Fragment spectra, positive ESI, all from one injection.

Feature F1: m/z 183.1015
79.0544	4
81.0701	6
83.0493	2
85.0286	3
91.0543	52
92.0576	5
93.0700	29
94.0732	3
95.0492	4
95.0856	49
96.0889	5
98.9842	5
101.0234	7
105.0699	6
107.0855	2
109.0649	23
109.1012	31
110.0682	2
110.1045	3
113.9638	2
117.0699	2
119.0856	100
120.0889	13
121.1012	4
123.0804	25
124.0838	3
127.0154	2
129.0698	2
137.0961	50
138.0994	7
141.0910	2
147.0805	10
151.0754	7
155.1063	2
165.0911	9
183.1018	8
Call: Ion formula C10H15O3+; adduct and structure open. This scan alone may not settle the call. Retention 5.0 min.
Peak assignments: 183.1018 C10H15O3+ precursor; 165.0911 C10H13O2+ loss of H2O; 151.0754 C9H11O2+ loss of CH4O; 147.0805 C10H11O+ loss of 2 H2O; 137.0961 C9H13O+ loss of CH2O2; 123.0804 C8H11O+ loss of C2H4O2; 119.0856 C9H11+ loss of CH2O2 + H2O; 109.1012 C8H13+ loss of C2H2O3; 109.0649 C7H9O+ loss of C3H6O2; 105.0699 C8H9+ loss of C2H6O3; 101.0234 C4H5O3+ loss of C6H10; 95.0856 C7H11+ loss of C3H4O3; 95.0492 C6H7O+ loss of C4H8O2; 93.0700 C7H9+ loss of C3H6O3; 91.0543 C7H7+ loss of C3H8O3; 81.0701 C6H9+

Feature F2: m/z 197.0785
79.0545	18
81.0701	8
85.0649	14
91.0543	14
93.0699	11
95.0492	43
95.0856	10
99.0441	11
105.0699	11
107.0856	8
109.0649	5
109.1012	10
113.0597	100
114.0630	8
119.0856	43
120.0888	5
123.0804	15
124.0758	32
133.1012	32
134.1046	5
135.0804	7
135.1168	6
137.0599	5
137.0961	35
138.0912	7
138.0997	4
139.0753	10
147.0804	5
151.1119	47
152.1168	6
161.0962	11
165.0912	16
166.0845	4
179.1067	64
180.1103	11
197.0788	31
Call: Ion formula C8H14NaO4+; adduct and structure open. This ion alone may not settle the call. Retention 5.0 min.

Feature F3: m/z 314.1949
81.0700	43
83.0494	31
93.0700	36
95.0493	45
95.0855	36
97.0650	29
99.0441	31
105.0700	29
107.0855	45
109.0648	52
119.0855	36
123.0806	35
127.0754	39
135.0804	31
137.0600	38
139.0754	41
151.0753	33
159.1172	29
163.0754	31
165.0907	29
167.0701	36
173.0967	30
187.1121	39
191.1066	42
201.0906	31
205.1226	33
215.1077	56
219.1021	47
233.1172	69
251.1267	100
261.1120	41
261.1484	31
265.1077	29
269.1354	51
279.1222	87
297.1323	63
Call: Tentative composition C16H28NO5+. This scan alone may not settle the call. Retention 5.1 min.
Peak assignments: 261.1484 C16H21O3+ loss of 2 H2O + NH3; 251.1267 C14H19O4+ loss of C2H9NO; 233.1172 C14H17O3+ loss of C2H11NO2; 219.1021 C13H15O3+ loss of C3H13NO2; 215.1077 C14H15O2+ loss of C2H13NO3; 205.1226 C13H17O2+; 201.0906 C13H13O2+; 187.1121 C13H15O+; 167.0701 C9H11O3+; 165.0907 C10H13O2+; 163.0754 C10H11O2+; 159.1172 C12H15+; 151.0753 C9H11O2+; 139.0754 C8H11O2+; 137.0600 C8H9O2+; 135.0804 C9H11O+; 127.0754 C7H11O2+; 123.0806 C8H11O+; 119.0855 C9H11+; 109.0648 C7H9O+; 107.0855 C8H11+; 105.0700 C8H9+; 99.0441 C5H7O2+; 97.0650 C6H9O+; 95.0855 C7H11+; 95.0493 C6H7O+; 93.0700 C7H9+; 83.0494 C5H7O+; 81.0700 C6H9+

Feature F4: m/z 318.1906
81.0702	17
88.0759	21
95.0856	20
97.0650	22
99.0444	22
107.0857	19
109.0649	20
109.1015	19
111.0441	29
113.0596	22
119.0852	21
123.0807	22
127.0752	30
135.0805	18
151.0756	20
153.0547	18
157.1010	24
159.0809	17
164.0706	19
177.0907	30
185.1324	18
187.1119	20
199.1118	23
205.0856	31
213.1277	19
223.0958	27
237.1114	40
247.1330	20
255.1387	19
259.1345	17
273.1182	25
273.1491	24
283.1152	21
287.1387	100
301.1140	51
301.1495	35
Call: Tentative composition C15H28NO6+. The call may need more than this one scan. Retention 5.1 min.
Peak assignments: 247.1330 C15H19O3+ loss of H9NO3; 237.1114 C13H17O4+ loss of C2H11NO2; 223.0958 C12H15O4+ loss of C3H13NO2; 205.0856 C12H13O3+; 199.1118 C14H15O+; 187.1119 C13H15O+; 185.1324 C14H17+; 164.0706 C9H10NO2+; 159.0809 C11H11O+; 157.1010 C12H13+; 153.0547 C8H9O3+; 151.0756 C9H11O2+; 135.0805 C9H11O+; 127.0752 C7H11O2+; 123.0807 C8H11O+; 119.0852 C9H11+; 113.0596 C6H9O2+; 111.0441 C6H7O2+; 109.1015 C8H13+; 109.0649 C7H9O+; 107.0857 C8H11+; 99.0444 C5H7O2+; 97.0650 C6H9O+; 95.0856 C7H11+; 81.0702 C6H9+

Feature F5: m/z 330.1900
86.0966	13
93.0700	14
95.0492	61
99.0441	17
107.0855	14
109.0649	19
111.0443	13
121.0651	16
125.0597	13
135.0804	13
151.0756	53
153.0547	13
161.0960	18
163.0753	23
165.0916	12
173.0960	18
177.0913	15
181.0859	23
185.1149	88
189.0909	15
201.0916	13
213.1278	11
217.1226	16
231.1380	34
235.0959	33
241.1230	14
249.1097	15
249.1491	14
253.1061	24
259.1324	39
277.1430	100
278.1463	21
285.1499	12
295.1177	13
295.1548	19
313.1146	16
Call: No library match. No formula scored well. Low-mass fragments fit 121.0651 C8H9O+, 111.0443 C6H7O2+, 107.0855 C8H11+, 93.0700 C7H9+, 86.0966 C5H12N+. Retention 5.1 min.

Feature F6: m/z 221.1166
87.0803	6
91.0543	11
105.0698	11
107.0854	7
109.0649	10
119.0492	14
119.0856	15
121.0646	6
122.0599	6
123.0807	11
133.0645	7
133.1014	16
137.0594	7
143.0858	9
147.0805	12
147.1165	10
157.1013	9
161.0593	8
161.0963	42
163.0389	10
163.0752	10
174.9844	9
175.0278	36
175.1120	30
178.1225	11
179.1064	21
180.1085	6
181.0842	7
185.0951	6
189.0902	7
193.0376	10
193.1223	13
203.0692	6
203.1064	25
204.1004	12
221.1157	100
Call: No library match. No formula scored well. Neutral losses: H2O to 203.1064, C2H2O to 179.1064, CH2O2 to 175.1120, C2H4O2 to 161.0963. Low-mass fragments fit 157.1013 C12H13+, 147.1165 C11H15+, 143.0858 C11H11+, 133.1014 C10H13+, 123.0807 C8H11O+, 119.0856 C9H11+, 107.0854 C8H11+, 105.0698 C8H9+, 91.0543 C7H7+. Possible markers: 91.0543 (benzyl or tropylium). Retention 5.2 min.

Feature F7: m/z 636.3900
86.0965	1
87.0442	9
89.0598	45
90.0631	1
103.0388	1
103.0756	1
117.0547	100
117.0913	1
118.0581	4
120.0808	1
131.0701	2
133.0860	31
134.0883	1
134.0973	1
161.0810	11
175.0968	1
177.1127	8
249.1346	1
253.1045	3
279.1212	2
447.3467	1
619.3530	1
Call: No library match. No formula scored well. Low-mass fragments fit 117.0547 C5H9O3+, 89.0598 C4H9O2+, 87.0442 C4H7O2+. Possible markers: 89.0598 (polyethylene glycol unit). Retention 5.2 min.

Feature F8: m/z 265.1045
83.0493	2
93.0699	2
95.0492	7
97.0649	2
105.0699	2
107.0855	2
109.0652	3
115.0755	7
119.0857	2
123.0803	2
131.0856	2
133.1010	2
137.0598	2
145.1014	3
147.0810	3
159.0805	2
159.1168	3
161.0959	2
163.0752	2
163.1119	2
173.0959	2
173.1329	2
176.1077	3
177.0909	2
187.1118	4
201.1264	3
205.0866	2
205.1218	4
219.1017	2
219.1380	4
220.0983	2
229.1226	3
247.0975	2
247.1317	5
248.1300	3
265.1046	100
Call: Ion C12H18NaO5+, likely [M+Na]+ of C12H18O5; structure open. Retention 5.3 min.
Peak assignments: 265.1046 C12H18NaO5+ precursor; 205.0866 C12H13O3+ loss of H5NaO2; 177.0909 C11H13O2+ loss of CH5NaO3; 173.0959 C12H13O+ loss of H5NaO4; 163.1119 C11H15O+; 163.0752 C10H11O2+; 161.0959 C11H13O+; 159.0805 C11H11O+; 147.0810 C10H11O+; 145.1014 C11H13+; 137.0598 C8H9O2+; 133.1010 C10H13+; 131.0856 C10H11+; 123.0803 C8H11O+; 119.0857 C9H11+; 115.0755 C6H11O2+; 109.0652 C7H9O+; 107.0855 C8H11+; 105.0699 C8H9+; 97.0649 C6H9O+; 95.0492 C6H7O+; 93.0699 C7H9+; 83.0493 C5H7O+

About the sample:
Source given for the study: environmental samples
Acquired on: Q Exactive
Preparation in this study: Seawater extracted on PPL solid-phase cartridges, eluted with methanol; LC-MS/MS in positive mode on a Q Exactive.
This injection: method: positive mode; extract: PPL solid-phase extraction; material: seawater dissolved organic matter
Study: Marine DOM Hawaii K-Bay Survey
Accession: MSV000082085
